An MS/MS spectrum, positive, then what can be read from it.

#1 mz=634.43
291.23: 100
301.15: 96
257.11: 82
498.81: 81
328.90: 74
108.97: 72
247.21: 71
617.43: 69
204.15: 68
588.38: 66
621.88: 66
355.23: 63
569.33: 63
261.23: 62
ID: Tentative composition C36H60NO8+. Retention time: 6.3 min.

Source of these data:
Species: Cyanobacteria
Acquired on: maXis
Preparation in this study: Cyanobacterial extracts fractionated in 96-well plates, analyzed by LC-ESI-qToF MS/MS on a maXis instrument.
Run details: method: LC-ESI-qToF MS/MS, maXis
Dataset: Cyanobacteria
